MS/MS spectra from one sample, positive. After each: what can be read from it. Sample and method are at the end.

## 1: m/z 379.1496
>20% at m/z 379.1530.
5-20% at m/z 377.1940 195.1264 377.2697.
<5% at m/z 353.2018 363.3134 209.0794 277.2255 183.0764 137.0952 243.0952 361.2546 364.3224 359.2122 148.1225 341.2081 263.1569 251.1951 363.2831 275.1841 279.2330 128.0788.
Ion formula C21H24NaO5+; adduct and structure open. This ion alone may not settle the call. Retention 6.4 min.

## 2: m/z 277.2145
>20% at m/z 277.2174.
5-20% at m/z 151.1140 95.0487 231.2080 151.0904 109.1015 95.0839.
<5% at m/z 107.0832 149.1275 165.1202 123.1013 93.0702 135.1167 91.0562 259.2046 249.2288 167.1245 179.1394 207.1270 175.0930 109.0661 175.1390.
Tentative composition C18H29O2+. Retention 6.1 min.

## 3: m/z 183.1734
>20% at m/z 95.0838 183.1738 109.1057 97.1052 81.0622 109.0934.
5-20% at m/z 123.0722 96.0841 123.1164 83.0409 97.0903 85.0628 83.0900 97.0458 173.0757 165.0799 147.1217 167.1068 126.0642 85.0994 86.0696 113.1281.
Ion formula C12H23O+; adduct and structure open. This scan alone may not settle the call. Some main peaks are unassigned, so the spectrum may be mixed. Retention 6.3 min.

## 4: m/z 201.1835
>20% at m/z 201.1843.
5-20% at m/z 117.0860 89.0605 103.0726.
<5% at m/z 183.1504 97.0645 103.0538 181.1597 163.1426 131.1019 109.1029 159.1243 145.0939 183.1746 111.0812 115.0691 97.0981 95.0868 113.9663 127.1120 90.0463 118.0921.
Tentative composition C12H25O2+. Retention 6.3 min.

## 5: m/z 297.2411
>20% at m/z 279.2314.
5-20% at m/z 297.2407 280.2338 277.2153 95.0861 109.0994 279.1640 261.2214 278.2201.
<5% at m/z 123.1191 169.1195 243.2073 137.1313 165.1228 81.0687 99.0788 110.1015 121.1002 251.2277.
C18H33O3+; most likely C18H32O3 as [M+H]+. No structure assigned. Class: Fatty Acyls. Retention 6.3 min.
Assigned peaks: m/z 95.0861 C7H11+; m/z 109.0994 C8H13+; m/z 261.2214 C18H29O+; m/z 279.2314 C18H31O2+; m/z 297.2407 C18H33O3+ precursor

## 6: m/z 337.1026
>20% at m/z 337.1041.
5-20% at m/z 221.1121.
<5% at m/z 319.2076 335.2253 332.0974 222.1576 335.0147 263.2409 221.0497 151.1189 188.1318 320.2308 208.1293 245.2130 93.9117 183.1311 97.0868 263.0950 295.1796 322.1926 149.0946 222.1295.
Tentative composition C18H18NaO5+. This ion alone may not settle the call. Retention 6.2 min.

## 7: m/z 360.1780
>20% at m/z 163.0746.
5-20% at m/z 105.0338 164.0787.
[M+NH4]+ of C20H22O5; best candidate, uncertain: Di(propylene glycol) dibenzoate, CC(COCC(C)OC(=O)c1ccccc1)OC(=O)c1ccccc1. Class: Benzene and substituted derivatives. Retention 6.1 min.
Assigned peaks: m/z 105.0338 C7H5O+; m/z 163.0746 C10H11O2+
Structure candidates for C20H22O5 [M+NH4]+, most likely first: Di(propylene glycol) dibenzoate, CC(COCC(C)OC(=O)c1ccccc1)OC(=O)c1ccccc1, p=63%; 2-(2-benzoyloxypropoxy)propyl benzoate, CC(COC(=O)c1ccccc1)OCC(C)OC(=O)c1ccccc1, p=14%; 2-(1-benzoyloxypropan-2-yloxy)propyl benzoate, CC(COC(=O)c1ccccc1)OC(C)COC(=O)c1ccccc1, p=6%; 3-(3-benzoyloxypropoxy)propyl benzoate, O=C(OCCCOCCCOC(=O)c1ccccc1)c1ccccc1, p=4%; other, p=13%

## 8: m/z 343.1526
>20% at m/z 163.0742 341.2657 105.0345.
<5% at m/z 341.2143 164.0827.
[M+H]+ of C20H22O5; best candidate, uncertain: Di(propylene glycol) dibenzoate, CC(COCC(C)OC(=O)c1ccccc1)OC(=O)c1ccccc1. Class: Benzene and substituted derivatives. Retention 6.4 min.
Assigned peaks: m/z 105.0345 C7H5O+; m/z 163.0742 C10H11O2+
Structure candidates for C20H22O5 [M+H]+, most likely first: Di(propylene glycol) dibenzoate, CC(COCC(C)OC(=O)c1ccccc1)OC(=O)c1ccccc1, p=52%; 3-(3-benzoyloxypropoxy)propyl benzoate, O=C(OCCCOCCCOC(=O)c1ccccc1)c1ccccc1, p=9%; 2-(2-benzoyloxypropoxy)propyl benzoate, CC(COC(=O)c1ccccc1)OCC(C)OC(=O)c1ccccc1, p=7%; other, p=32%

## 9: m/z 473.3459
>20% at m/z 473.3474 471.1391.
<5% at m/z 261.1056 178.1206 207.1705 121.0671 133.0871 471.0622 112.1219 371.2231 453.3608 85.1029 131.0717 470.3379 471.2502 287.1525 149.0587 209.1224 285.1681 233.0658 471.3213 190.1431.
Tentative composition C26H49O7+. This scan alone may not settle the call. Retention 6.3 min.

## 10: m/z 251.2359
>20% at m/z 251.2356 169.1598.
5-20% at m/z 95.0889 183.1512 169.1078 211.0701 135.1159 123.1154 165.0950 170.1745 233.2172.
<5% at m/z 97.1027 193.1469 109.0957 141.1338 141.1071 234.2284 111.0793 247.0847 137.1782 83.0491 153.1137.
Tentative composition C17H31O+. This scan alone may not settle the call. Retention 6.4 min.

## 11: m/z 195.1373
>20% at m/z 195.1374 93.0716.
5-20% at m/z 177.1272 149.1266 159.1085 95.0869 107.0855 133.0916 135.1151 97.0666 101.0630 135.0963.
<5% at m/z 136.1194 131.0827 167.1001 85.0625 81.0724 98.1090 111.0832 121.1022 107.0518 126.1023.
C12H19O2+; most likely C12H18O2 as [M+H]+. No structure assigned. Retention 6.0 min.
Assigned peaks: m/z 93.0716 C7H9+; m/z 95.0869 C7H11+; m/z 97.0666 C6H9O+; m/z 107.0855 C8H11+; m/z 121.1022 C9H13+; m/z 135.1151 C10H15+; m/z 177.1272 C12H17O+; m/z 195.1374 C12H19O2+ precursor
Structure candidates for C12H18O2 [M+H]+, most likely first: C=C(C)C1CC=C(C)C(OC(C)=O)C1, p=10%; 3-(2-methylcyclohex-3-en-1-yl)prop-1-en-2-yl acetate, C=C(CC1CCC=CC1C)OC(C)=O, p=5%; 3-methyl-3-(2-oxocyclopentyl)cyclohexan-1-one, CC1(C2CCCC2=O)CCCC(=O)C1, p=5%; 3,3,3a-trimethyl-4,5,6,7a-tetrahydro-2H-indene-1,7-dione, CC1(C)CC(=O)C2C(=O)CCCC21C, p=4%; other, p=76%

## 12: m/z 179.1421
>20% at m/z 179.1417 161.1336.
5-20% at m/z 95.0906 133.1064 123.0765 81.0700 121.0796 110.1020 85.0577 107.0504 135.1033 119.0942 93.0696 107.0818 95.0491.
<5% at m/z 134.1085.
C12H19O+; most likely C12H18O as [M+H]+. No structure assigned. Retention 6.1 min.

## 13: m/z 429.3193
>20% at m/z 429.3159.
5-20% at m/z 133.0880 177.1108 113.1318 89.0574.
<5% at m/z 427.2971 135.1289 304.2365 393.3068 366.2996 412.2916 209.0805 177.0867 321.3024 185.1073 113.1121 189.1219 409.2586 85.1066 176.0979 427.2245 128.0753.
Ion formula C22H46NaO6+; adduct and structure open. This ion alone may not settle the call. Retention 6.4 min.

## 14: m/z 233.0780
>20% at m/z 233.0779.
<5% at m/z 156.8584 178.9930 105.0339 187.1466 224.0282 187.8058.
Ion formula C11H14NaO4+; adduct and structure open. This ion alone may not settle the call. Retention 6.2 min.

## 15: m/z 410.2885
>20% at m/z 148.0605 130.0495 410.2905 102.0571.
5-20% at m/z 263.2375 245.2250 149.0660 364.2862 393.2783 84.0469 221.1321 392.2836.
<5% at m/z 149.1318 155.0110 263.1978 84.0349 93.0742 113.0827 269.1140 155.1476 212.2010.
C23H40NO5+; most likely C23H39NO5 as [M+H]+. No structure assigned. Class: Carboxylic acids and derivatives. Retention 6.2 min.
Assigned peaks: m/z 130.0495 C5H8NO3+; m/z 148.0605 C5H10NO4+; m/z 149.1318 C11H17+; m/z 221.1321 C17H17+; m/z 245.2250 C18H29+; m/z 263.1978 C17H27O2+; m/z 263.2375 C18H31O+; m/z 364.2862 C22H38NO3+; m/z 392.2836 C23H38NO4+; m/z 410.2905 C23H40NO5+ precursor

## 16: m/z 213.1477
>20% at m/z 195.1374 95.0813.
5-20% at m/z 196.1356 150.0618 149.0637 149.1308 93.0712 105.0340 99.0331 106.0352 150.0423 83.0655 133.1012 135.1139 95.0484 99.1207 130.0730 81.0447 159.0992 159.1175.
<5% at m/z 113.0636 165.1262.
C12H21O3+; most likely C12H20O3 as [M+H]+. No structure assigned. Retention 6.0 min.
Assigned peaks: m/z 93.0712 C7H9+; m/z 95.0484 C6H7O+; m/z 105.0340 C7H5O+; m/z 133.1012 C10H13+; m/z 149.1308 C11H17+; m/z 159.1175 C12H15+; m/z 165.1262 C11H17O+; m/z 195.1374 C12H19O2+

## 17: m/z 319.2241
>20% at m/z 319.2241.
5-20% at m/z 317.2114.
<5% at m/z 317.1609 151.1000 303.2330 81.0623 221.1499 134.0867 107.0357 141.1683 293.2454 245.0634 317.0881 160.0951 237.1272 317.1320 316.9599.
Ion formula C18H32NaO3+; adduct and structure open. This ion alone may not settle the call. Retention 6.3 min.

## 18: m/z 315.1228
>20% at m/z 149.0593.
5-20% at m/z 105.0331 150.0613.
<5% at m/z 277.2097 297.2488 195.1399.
[M+H]+ of C18H18O5, probably Diethylene glycol dibenzoate, O=C(OCCOCCOC(=O)c1ccccc1)c1ccccc1. This scan alone may not settle the call. Retention 6.0 min.
Assigned peaks: m/z 105.0331 C7H5O+ benzoyl; m/z 149.0593 C9H9O2+
Structure candidates for C18H18O5 [M+H]+, most likely first: Diethylene glycol dibenzoate, O=C(OCCOCCOC(=O)c1ccccc1)c1ccccc1, p=87%; other, p=13%

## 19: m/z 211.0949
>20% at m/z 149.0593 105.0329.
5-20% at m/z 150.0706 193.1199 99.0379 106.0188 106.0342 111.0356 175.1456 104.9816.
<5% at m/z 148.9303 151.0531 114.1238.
[M+H]+ of C11H14O4, probably 2-(2-Hydroxyethoxy)ethyl benzoate, O=C(OCCOCCO)c1ccccc1. Class: Benzene and substituted derivatives. This scan alone may not settle the call. Retention 6.4 min.
Assigned peaks: m/z 105.0329 C7H5O+ benzoyl; m/z 149.0593 C9H9O2+
Structure candidates for C11H14O4 [M+H]+, most likely first: 2-(2-Hydroxyethoxy)ethyl benzoate, O=C(OCCOCCO)c1ccccc1, p=77%; other, p=23%

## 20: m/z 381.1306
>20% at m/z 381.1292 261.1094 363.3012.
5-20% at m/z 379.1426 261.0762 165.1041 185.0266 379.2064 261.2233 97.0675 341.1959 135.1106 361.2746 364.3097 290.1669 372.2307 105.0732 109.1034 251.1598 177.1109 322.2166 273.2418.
Tentative composition C20H22NaO6+. This scan alone may not settle the call. Retention 6.3 min.

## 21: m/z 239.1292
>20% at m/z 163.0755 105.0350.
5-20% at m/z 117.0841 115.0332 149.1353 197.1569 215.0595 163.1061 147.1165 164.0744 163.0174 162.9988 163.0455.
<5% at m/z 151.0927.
C13H19O4+; most likely C13H18O4 as [M+H]+. No structure assigned. Class: Benzene and substituted derivatives. This scan alone may not settle the call. Retention 6.4 min.
Assigned peaks: m/z 105.0350 C7H5O+; m/z 147.1165 C11H15+; m/z 163.0755 C10H11O2+
Structure candidates for C13H18O4 [M+H]+, most likely first: 1-(2-hydroxypropoxy)propan-2-yl benzoate, CC(O)COCC(C)OC(=O)c1ccccc1, p=17%; 1-(1-hydroxypropan-2-yloxy)propan-2-yl benzoate, CC(CO)OCC(C)OC(=O)c1ccccc1, p=8%; 2-(2-hydroxypropoxy)propyl benzoate, CC(O)COC(C)COC(=O)c1ccccc1, p=8%; 3-(3-hydroxypropoxy)propyl benzoate, O=C(OCCCOCCCO)c1ccccc1, p=5%; 2-(1-hydroxypropan-2-yloxy)propyl benzoate, CC(CO)OC(C)COC(=O)c1ccccc1, p=4%; other, p=58%

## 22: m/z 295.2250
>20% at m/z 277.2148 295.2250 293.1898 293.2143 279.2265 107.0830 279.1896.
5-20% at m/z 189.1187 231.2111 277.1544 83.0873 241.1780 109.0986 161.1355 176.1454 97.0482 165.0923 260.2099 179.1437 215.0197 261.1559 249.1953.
Ion formula C18H31O3+; adduct and structure open. Some main peaks are unassigned, so the spectrum may be mixed. Retention 6.0 min.

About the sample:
Sample origin: Homo sapiens
Acquired on: maXis
Treatment: decomposition of donor body outdoors
Method: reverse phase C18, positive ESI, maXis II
Extract: 80% methanol
Clinical group: deceased
Material: skin swab
Title: Postmortem interval prediction using metabolomics - Skin samples during decomposition
